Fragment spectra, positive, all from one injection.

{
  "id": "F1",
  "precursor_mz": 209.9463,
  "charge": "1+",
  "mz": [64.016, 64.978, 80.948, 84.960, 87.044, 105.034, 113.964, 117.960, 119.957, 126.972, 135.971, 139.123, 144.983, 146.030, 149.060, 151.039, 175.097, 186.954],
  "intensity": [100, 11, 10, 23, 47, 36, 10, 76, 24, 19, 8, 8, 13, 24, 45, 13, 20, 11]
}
Reads as inorganic or metal-containing ion. A better scan would help confirm this. Estimated probability 0.78. Elutes at 502 s.

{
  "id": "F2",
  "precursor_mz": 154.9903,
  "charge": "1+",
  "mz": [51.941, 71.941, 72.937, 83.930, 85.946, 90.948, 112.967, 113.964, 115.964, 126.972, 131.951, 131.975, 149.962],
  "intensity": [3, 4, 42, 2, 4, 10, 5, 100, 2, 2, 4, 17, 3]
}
Reads as inorganic or metal-containing ion. Estimated probability 0.80. Elutes at 502 s.

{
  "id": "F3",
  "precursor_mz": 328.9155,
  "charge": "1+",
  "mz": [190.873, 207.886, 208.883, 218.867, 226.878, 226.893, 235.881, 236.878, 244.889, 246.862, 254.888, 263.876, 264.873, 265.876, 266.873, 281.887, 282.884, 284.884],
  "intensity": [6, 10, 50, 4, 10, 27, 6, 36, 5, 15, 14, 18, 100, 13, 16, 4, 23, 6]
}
Reads as inorganic or metal-containing ion. Estimated probability 0.80. Elutes at 502 s.

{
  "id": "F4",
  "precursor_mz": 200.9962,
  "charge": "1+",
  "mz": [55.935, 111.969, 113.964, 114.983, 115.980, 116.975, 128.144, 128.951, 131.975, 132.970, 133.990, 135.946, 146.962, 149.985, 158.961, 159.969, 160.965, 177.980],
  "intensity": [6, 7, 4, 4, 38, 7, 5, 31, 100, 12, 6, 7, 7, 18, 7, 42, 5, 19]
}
Reads as inorganic or metal-containing ion. Estimated probability 0.80. Elutes at 502 s.

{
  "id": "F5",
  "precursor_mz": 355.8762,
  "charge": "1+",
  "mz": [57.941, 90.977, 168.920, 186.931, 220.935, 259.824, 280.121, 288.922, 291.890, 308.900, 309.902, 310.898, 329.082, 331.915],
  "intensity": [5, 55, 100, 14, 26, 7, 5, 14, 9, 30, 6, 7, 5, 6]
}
Reads as inorganic or metal-containing ion. Estimated probability 0.80. Elutes at 503 s.

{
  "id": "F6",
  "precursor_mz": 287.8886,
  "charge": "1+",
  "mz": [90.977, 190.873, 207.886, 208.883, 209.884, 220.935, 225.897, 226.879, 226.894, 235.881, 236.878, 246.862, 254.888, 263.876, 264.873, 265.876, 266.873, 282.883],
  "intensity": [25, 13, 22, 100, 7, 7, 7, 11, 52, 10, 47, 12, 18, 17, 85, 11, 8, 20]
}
Reads as inorganic or metal-containing ion. Estimated probability 0.80. Elutes at 501 s.

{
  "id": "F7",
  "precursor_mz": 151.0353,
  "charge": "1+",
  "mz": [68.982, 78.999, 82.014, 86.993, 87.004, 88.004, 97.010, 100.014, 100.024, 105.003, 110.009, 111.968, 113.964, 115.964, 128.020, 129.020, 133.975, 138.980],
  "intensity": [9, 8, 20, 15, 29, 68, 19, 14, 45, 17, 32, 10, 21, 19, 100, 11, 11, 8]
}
Probably not a sample metabolite as such: magnesium adduct ion, MgC5H7N2O2+. A better scan would help confirm this. Estimated probability 0.77. Elutes at 503 s.

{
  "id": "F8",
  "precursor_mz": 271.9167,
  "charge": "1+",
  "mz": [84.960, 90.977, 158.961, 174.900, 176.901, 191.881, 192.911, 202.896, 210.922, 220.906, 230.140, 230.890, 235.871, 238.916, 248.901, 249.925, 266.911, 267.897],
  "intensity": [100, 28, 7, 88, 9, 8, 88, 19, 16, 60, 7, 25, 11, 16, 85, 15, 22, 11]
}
Reads as inorganic or metal-containing ion. Estimated probability 0.80. Elutes at 505 s.

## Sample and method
Species: Homo sapiens
MS platform: Q Exactive
Study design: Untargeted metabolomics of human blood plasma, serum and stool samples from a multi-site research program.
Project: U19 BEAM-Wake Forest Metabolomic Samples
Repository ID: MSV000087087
